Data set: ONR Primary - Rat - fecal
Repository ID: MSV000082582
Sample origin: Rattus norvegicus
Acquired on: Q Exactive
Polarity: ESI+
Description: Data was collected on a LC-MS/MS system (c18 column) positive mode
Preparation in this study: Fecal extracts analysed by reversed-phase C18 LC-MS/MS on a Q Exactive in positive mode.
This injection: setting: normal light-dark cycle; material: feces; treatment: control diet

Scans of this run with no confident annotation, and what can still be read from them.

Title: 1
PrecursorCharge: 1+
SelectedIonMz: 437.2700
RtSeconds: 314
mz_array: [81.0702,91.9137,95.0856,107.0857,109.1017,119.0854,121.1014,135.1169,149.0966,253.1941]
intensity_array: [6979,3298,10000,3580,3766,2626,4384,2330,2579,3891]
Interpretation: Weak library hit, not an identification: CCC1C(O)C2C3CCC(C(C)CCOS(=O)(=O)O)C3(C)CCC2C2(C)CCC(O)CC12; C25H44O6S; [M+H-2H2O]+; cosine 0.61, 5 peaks. Ranked ion formulas (unconfirmed): C28H37O4+ 0.23; C29H33N4+ 0.12. Low-mass fragments fit 149.0966 C10H13O+, 135.1169 C10H15+, 121.1014 C9H13+, 119.0854 C9H11+, 109.1017 C8H13+, 107.0857 C8H11+, 95.0856 C7H11+, 81.0702 C6H9+.

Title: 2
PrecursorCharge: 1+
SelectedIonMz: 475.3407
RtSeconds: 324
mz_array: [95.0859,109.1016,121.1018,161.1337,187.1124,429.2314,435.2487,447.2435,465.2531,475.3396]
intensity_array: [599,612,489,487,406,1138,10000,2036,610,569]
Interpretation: Low-mass fragments fit 109.1016 C8H13+, 95.0859 C7H11+.

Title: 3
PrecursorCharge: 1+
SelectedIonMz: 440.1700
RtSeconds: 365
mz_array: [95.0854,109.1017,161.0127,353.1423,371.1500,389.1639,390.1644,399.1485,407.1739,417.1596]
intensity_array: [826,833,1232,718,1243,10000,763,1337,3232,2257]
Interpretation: Low-mass fragments fit 109.1017 C8H13+, 95.0854 C7H11+.
